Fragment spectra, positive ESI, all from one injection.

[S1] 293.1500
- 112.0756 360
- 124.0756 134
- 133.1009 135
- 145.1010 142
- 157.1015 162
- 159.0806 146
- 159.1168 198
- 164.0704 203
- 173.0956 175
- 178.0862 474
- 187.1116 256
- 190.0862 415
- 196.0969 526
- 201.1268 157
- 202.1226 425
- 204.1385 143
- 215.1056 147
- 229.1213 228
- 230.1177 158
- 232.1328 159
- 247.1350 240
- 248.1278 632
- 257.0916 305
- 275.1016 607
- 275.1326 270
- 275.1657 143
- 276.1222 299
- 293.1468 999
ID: Neutral losses: CH3NO to 248.1278. Small ions: 173.0956 C12H13O+, 159.1168 C12H15+, 157.1015 C12H13+, 124.0756 C7H10NO+, 112.0756 C6H10NO+. Retention 279 s.

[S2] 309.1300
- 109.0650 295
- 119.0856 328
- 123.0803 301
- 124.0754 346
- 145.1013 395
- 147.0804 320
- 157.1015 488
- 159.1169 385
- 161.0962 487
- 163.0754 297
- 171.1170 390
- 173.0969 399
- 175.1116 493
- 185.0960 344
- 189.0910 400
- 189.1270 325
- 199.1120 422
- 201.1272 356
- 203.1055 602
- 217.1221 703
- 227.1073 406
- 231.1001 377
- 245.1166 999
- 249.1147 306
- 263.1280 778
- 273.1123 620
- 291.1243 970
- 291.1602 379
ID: Tentative composition C16H21O6+. Retention 279 s.
Peaks: 109.0650 = C7H9O+; 119.0856 = C9H11+ (loss of C7H10O6); 123.0803 = C8H11O+ (loss of C8H10O5); 147.0804 = C10H11O+ (loss of C6H10O5); 157.1015 = C12H13+ (loss of C4H8O6); 159.1169 = C12H15+ (loss of C4H6O6); 161.0962 = C11H13O+ (loss of C5H8O5); 163.0754 = C10H11O2+ (loss of C6H10O4); 171.1170 = C13H15+ (loss of C3H6O6); 173.0969 = C12H13O+ (loss of C4H8O5); 175.1116 = C12H15O+ (loss of C4H6O5); 185.0960 = C13H13O+ (loss of C3H8O5); 189.0910 = C12H13O2+ (loss of C4H8O4); 189.1270 = C13H17O+ (loss of C3H4O5); 199.1120 = C14H15O+ (loss of C2H6O5); 201.1272 = C14H17O+ (loss of C2H4O5); 217.1221 = C14H17O2+ (loss of C2H4O4); 227.1073 = C15H15O2+ (loss of CH6O4); 245.1166 = C15H17O3+ (loss of CH2O2 + H2O); 263.1280 = C15H19O4+ (loss of CH2O2); 273.1123 = C16H17O4+ (loss of 2 H2O)

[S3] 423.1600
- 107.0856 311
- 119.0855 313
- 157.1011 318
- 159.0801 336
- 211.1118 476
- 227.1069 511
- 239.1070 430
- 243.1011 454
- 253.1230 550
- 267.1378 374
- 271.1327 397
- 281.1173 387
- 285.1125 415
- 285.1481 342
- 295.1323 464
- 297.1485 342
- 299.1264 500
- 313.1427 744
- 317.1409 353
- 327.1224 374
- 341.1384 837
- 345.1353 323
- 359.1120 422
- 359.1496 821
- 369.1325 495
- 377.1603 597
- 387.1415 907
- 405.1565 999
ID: Reads as calcium adduct ion (CaC16H33NO7S+). This scan alone may not settle the call. Retention 280 s.

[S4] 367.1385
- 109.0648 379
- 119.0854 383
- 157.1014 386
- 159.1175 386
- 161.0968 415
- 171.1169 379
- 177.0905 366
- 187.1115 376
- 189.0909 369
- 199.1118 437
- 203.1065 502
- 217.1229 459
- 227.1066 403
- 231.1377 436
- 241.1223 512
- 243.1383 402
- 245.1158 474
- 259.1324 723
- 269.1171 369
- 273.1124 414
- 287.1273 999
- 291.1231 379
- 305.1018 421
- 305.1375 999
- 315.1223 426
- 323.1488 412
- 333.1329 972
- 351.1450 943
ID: C18H23O8+; most likely C18H22O8 as [M+H]+. No structure assigned. This scan alone may not settle the call. Retention 280 s.
Peaks: 109.0648 = C7H9O+; 119.0854 = C9H11+; 157.1014 = C12H13+; 159.1175 = C12H15+; 161.0968 = C11H13O+; 171.1169 = C13H15+ (loss of C5H8O8); 177.0905 = C11H13O2+ (loss of C7H10O6); 187.1115 = C13H15O+ (loss of C5H8O7); 189.0909 = C12H13O2+ (loss of C6H10O6); 199.1118 = C14H15O+ (loss of C4H8O7); 203.1065 = C13H15O2+ (loss of C5H8O6); 217.1229 = C14H17O2+ (loss of C4H6O6); 227.1066 = C15H15O2+ (loss of C3H8O6); 231.1377 = C15H19O2+ (loss of C3H4O6); 241.1223 = C16H17O2+ (loss of C2H6O6); 243.1383 = C16H19O2+ (loss of C2H4O6); 259.1324 = C16H19O3+ (loss of C2H4O5); 269.1171 = C17H17O3+ (loss of CH6O5); 273.1124 = C16H17O4+ (loss of C2H6O4); 287.1273 = C17H19O4+ (loss of CH4O4); 291.1231 = C16H19O5+ (loss of C2H4O3); 305.1018 = C16H17O6+ (loss of C2H6O2); 305.1375 = C17H21O5+ (loss of CH2O3); 323.1488 = C17H23O6+ (loss of CO2)

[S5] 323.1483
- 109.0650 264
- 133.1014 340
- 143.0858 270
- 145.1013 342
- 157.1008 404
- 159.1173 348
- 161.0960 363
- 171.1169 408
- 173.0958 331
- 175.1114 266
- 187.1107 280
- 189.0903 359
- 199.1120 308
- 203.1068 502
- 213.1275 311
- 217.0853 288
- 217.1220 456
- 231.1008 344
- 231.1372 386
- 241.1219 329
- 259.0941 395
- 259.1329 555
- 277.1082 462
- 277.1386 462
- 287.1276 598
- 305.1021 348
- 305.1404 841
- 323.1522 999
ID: Neutral losses: 2 H2O to 287.1276, CH2O2 + H2O to 259.1329, C6H10O5 to 161.0960, C6H12O6 to 143.0858. Small ions: 171.1169 C13H15+, 159.1173 C12H15+, 157.1008 C12H13+, 143.0858 C11H11+, 109.0650 C7H9O+. Retention 281 s.

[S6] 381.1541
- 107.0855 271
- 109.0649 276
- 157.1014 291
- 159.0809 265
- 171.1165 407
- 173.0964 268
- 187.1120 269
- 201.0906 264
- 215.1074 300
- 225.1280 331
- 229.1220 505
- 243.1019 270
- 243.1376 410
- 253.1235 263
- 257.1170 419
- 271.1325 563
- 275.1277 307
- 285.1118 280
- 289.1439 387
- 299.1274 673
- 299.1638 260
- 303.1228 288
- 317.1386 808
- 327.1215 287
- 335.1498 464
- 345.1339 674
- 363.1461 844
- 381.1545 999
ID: C19H25O8+; most likely C19H24O8 as [M+H]+. No structure assigned. Retention 282 s.
Peaks: 107.0855 = C8H11+; 109.0649 = C7H9O+; 157.1014 = C12H13+; 159.0809 = C11H11O+; 171.1165 = C13H15+; 173.0964 = C12H13O+; 187.1120 = C13H15O+ (loss of C6H10O7); 201.0906 = C13H13O2+ (loss of C6H12O6); 215.1074 = C14H15O2+ (loss of C5H10O6); 225.1280 = C16H17O+ (loss of C3H8O7); 229.1220 = C15H17O2+ (loss of C4H8O6); 243.1019 = C15H15O3+ (loss of C4H10O5); 243.1376 = C16H19O2+ (loss of C3H6O6); 257.1170 = C16H17O3+ (loss of C3H8O5); 271.1325 = C17H19O3+ (loss of C2H6O5); 275.1277 = C16H19O4+ (loss of C3H6O4); 285.1118 = C17H17O4+ (loss of C2H8O4); 289.1439 = C17H21O4+ (loss of C2H4O4); 299.1274 = C18H19O4+ (loss of CH6O4); 303.1228 = C17H19O5+ (loss of C2H6O3); 317.1386 = C18H21O5+ (loss of CH2O2 + H2O); 335.1498 = C18H23O6+ (loss of CH2O2); 345.1339 = C19H21O6+ (loss of 2 H2O); 381.1545 = C19H25O8+ (precursor)

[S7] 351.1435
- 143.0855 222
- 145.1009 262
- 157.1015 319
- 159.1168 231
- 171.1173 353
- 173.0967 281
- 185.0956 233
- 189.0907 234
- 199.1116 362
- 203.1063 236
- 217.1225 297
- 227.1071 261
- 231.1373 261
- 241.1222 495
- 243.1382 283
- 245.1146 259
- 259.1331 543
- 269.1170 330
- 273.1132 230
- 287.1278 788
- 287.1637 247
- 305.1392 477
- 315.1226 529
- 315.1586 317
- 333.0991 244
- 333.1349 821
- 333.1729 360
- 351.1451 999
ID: C18H23O7+; most likely C18H22O7 as [M+H]+. No structure assigned. Retention 282 s.
Candidates for C18H22O7 [M+H]+, with the chance of each: CCc1oc(=O)cc2c1CC1OC(=O)C3(C)C(O)C(O)C(O)C2(C)C13 (0.21); CC1C(=O)OC2CC34C5CC(C(C)(C)C)C3C(=O)OC4(C(=O)O5)C21O (0.06); CC(C)c1oc(=O)cc2c1C(O)C1OC(=O)C3CC(O)C(O)C2(C)C31 (0.04); CC(O)C1OC(=O)C=C2C3(C)C(O)CCC4(C)C(=O)OC(C43)C3OC213 (0.04); CC(C)C1OC(=O)C2=C1C(O)C1OC(=O)C3(C)C(O)C4OC4C2(C)C13 (0.03); something else (0.62)
Peaks: 143.0855 = C11H11+; 157.1015 = C12H13+ (loss of C6H10O7); 159.1168 = C12H15+ (loss of C6H8O7); 171.1173 = C13H15+ (loss of C5H8O7); 173.0967 = C12H13O+ (loss of C6H10O6); 185.0956 = C13H13O+ (loss of C5H10O6); 189.0907 = C12H13O2+ (loss of C6H10O5); 199.1116 = C14H15O+ (loss of C4H8O6); 203.1063 = C13H15O2+ (loss of C5H8O5); 217.1225 = C14H17O2+ (loss of C4H6O5); 227.1071 = C15H15O2+ (loss of C3H8O5); 231.1373 = C15H19O2+ (loss of C3H4O5); 241.1222 = C16H17O2+ (loss of C2H6O5); 243.1382 = C16H19O2+ (loss of C2H4O5); 259.1331 = C16H19O3+ (loss of C2H4O4); 269.1170 = C17H17O3+ (loss of CH6O4); 287.1278 = C17H19O4+ (loss of CH2O2 + H2O); 305.1392 = C17H21O5+ (loss of CH2O2); 315.1226 = C18H19O5+ (loss of 2 H2O); 351.1451 = C18H23O7+ (precursor)

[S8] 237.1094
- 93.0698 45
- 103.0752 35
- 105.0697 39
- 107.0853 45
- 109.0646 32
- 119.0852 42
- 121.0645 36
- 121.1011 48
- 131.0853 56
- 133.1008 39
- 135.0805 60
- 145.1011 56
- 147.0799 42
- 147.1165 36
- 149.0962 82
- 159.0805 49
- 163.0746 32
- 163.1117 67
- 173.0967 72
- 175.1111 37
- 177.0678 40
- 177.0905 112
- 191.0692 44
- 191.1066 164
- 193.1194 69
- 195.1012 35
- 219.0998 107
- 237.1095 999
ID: Ion formula C11H18NaO4+; adduct and structure open. This ion alone may not settle the call. Retention 283 s.
Peaks: 93.0698 = C7H9+ (loss of C4H9NaO4); 103.0752 = C5H11O2+ (loss of C6H7NaO2); 105.0697 = C8H9+ (loss of C3H9NaO4); 107.0853 = C8H11+ (loss of C3H7NaO4); 109.0646 = C7H9O+ (loss of C4H9NaO3); 119.0852 = C9H11+ (loss of C2H7NaO4); 121.0645 = C8H9O+ (loss of C3H9NaO3); 121.1011 = C9H13+ (loss of C2H5NaO4); 131.0853 = C10H11+ (loss of CH7NaO4); 135.0805 = C9H11O+ (loss of C2H7NaO3); 147.0799 = C10H11O+ (loss of CH7NaO3); 149.0962 = C10H13O+ (loss of CH5NaO3); 159.0805 = C11H11O+ (loss of H7NaO3); 163.0746 = C10H11O2+ (loss of CH7NaO2); 163.1117 = C11H15O+ (loss of H3NaO3); 177.0905 = C11H13O2+ (loss of H5NaO2); 193.1194 = C10H18NaO2+ (loss of CO2); 195.1012 = C11H15O3+ (loss of H3NaO); 219.0998 = C11H16NaO3+ (loss of H2O); 237.1095 = C11H18NaO4+ (precursor)

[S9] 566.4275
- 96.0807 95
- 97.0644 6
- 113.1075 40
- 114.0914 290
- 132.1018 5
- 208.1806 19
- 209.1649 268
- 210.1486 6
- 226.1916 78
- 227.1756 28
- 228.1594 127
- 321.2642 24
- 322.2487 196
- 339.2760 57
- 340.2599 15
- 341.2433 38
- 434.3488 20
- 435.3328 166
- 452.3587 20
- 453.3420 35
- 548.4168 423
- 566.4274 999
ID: [M+H]+ of C30H55N5O5; best candidate, uncertain: O=C1CCCCCNC(=O)CCCCCNC(=O)CCCCCNC(=O)CCCCCNC(=O)CCCCCN1. Retention 284 s.
Candidates for C30H55N5O5 [M+H]+, with the chance of each: O=C1CCCCCNC(=O)CCCCCNC(=O)CCCCCNC(=O)CCCCCNC(=O)CCCCCN1 (0.58); something else (0.42)
Peaks: 96.0807 = C6H10N+; 113.1075 = C6H13N2+; 114.0914 = C6H12NO+; 208.1806 = C12H22N3+; 209.1649 = C12H21N2O+; 226.1916 = C12H24N3O+; 227.1756 = C12H23N2O2+; 228.1594 = C12H22NO3+; 322.2487 = C18H32N3O2+; 339.2760 = C18H35N4O2+; 341.2433 = C18H33N2O4+; 434.3488 = C24H44N5O2+ (loss of C6H12O3); 435.3328 = C24H43N4O3+ (loss of C6H13NO2); 452.3587 = C24H46N5O3+ (loss of C6H10O2); 453.3420 = C24H45N4O4+ (loss of C6H11NO); 548.4168 = C30H54N5O4+ (loss of H2O); 566.4274 = C30H56N5O5+ (precursor)

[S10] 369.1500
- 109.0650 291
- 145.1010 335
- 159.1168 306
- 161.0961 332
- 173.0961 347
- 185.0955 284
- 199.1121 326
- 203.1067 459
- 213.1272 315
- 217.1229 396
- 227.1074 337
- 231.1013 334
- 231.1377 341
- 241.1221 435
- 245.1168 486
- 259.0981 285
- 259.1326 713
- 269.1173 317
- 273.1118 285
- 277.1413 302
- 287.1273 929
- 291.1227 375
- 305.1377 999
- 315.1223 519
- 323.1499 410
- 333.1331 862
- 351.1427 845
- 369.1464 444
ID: Small ions: 159.1168 C12H15+, 109.0650 C7H9O+. Retention 286 s.

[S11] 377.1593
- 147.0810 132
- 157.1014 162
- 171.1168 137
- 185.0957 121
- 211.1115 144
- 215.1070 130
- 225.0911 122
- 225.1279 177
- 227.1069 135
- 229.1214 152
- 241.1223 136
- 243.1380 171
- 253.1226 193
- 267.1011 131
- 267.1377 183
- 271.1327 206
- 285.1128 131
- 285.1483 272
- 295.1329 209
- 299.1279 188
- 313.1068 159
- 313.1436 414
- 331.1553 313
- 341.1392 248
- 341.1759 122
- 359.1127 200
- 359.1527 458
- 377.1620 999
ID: Neutral losses: 2 H2O to 341.1392, CH2O2 to 331.1553, CH2O2 + H2O to 313.1436, C6H10O5 to 215.1070. Small ions: 171.1168 C13H15+, 157.1014 C12H13+. Retention 287 s.

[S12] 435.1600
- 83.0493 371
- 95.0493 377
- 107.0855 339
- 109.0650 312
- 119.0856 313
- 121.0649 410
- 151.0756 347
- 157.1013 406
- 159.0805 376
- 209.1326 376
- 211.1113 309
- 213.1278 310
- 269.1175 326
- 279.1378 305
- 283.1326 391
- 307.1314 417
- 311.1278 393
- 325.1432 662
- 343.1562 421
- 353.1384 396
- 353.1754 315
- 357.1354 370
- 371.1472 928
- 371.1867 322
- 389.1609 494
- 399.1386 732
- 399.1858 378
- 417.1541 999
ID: Neutral losses: 2 H2O to 399.1386. Small ions: 157.1013 C12H13+, 151.0756 C9H11O2+, 121.0649 C8H9O+, 119.0856 C9H11+, 109.0650 C7H9O+, 107.0855 C8H11+, 95.0493 C6H7O+, 83.0493 C5H7O+. Retention 289 s.

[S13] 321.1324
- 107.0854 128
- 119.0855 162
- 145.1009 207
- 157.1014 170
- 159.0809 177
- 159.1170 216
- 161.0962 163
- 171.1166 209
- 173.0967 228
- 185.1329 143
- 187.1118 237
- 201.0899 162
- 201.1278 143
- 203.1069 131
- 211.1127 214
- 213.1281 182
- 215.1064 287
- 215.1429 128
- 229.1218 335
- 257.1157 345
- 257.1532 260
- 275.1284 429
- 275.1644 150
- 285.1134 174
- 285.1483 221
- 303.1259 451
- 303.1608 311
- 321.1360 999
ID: Neutral losses: CH2O2 to 275.1284, CH2O2 + H2O to 257.1157, C6H10O5 to 159.0809. Small ions: 171.1166 C13H15+, 159.1170 C12H15+, 157.1014 C12H13+, 119.0855 C9H11+, 107.0854 C8H11+. Retention 290 s.

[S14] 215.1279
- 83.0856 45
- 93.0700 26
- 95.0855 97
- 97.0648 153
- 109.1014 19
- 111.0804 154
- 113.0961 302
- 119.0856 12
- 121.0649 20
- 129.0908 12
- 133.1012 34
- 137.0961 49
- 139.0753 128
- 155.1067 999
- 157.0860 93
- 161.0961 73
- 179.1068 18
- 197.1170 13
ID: [M+H]+ of C11H18O4; best candidate, uncertain: 8,10-dioxoundecanoic acid, CC(=O)CC(=O)CCCCCCC(=O)O. Likely class: Keto acids and derivatives. Retention 293 s.
Candidates for C11H18O4 [M+H]+, with the chance of each: 8,10-dioxoundecanoic acid, CC(=O)CC(=O)CCCCCCC(=O)O (0.60); 6,8-dioxononyl acetate, CC(=O)CC(=O)CCCCCOC(C)=O (0.03); something else (0.37)
Peaks: 83.0856 = C6H11+ (loss of C5H8O4); 95.0855 = C7H11+ (loss of C4H8O4); 97.0648 = C6H9O+ (loss of C5H10O3); 111.0804 = C7H11O+ (loss of C4H8O3); 113.0961 = C7H13O+ (loss of C4H6O3); 137.0961 = C9H13O+ (loss of C2H6O3); 139.0753 = C8H11O2+ (loss of C3H8O2); 155.1067 = C9H15O2+ (loss of C2H4O2); 157.0860 = C8H13O3+ (loss of C3H6O); 161.0961 = C11H13O+ (loss of 3 H2O)

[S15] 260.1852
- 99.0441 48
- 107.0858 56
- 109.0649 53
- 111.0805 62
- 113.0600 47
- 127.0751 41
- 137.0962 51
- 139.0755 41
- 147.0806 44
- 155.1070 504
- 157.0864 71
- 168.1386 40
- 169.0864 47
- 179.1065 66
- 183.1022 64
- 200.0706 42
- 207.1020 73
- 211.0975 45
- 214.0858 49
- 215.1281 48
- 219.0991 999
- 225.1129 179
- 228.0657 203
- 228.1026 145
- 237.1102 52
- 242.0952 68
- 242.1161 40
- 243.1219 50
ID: Tentative composition C13H26NO4+. The call may need more than this one scan. Retention 293 s.

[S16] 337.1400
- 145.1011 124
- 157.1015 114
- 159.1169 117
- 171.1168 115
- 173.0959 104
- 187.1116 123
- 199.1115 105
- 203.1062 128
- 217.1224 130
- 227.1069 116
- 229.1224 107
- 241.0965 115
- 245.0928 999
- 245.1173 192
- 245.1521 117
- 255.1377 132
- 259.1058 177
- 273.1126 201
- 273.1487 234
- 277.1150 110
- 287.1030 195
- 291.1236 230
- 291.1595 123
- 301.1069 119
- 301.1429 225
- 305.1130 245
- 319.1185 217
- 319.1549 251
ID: Neutral losses: CH4O to 305.1130. Small ions: 171.1168 C13H15+, 159.1169 C12H15+, 157.1015 C12H13+. Retention 293 s.

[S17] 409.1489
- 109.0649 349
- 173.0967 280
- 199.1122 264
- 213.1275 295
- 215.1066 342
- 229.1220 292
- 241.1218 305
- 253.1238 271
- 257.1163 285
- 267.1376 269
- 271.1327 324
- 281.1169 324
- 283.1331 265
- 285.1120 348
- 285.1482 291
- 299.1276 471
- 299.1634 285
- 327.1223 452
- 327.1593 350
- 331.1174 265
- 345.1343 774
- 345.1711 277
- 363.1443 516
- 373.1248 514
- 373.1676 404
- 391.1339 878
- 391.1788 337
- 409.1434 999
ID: Neutral losses: CH2O2 to 363.1443, CH2O2 + H2O to 345.1343. Small ions: 109.0649 C7H9O+. Retention 295 s.

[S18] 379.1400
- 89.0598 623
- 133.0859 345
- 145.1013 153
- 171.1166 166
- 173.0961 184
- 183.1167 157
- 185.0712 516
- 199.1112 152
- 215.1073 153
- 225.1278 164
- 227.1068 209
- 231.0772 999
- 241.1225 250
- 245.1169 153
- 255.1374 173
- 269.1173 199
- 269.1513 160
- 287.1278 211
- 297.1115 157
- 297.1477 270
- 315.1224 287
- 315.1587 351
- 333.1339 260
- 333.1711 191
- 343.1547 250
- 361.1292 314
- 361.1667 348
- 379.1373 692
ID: Tentative composition C19H23O8+. Retention 295 s.
Peaks: 89.0598 = C4H9O2+; 171.1166 = C13H15+; 173.0961 = C12H13O+; 183.1167 = C14H15+ (loss of C5H8O8); 199.1112 = C14H15O+ (loss of C5H8O7); 215.1073 = C14H15O2+ (loss of C5H8O6); 225.1278 = C16H17O+ (loss of C3H6O7); 227.1068 = C15H15O2+ (loss of C4H8O6); 241.1225 = C16H17O2+ (loss of C3H6O6); 245.1169 = C15H17O3+ (loss of C4H6O5); 255.1374 = C17H19O2+ (loss of C2H4O6); 269.1173 = C17H17O3+ (loss of C2H6O5); 287.1278 = C17H19O4+ (loss of C2H4O4); 297.1115 = C18H17O4+ (loss of CH6O4); 315.1224 = C18H19O5+ (loss of CH2O2 + H2O); 333.1339 = C18H21O6+ (loss of CH2O2); 361.1292 = C19H21O7+ (loss of H2O); 379.1373 = C19H23O8+ (precursor)

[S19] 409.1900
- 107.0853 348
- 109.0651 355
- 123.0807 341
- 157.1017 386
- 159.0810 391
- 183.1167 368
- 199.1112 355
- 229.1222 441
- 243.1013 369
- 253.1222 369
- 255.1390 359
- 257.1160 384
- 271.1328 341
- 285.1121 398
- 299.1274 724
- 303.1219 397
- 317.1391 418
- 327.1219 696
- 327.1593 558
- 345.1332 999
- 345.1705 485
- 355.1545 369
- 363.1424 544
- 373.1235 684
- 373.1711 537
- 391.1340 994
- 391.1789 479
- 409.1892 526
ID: Reads as calcium adduct ion (CaC17H36NO5Cl+). Retention 295 s.

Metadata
Source given for the study: environmental samples
Instrument: Q Exactive
Material: seawater dissolved organic matter
Extract: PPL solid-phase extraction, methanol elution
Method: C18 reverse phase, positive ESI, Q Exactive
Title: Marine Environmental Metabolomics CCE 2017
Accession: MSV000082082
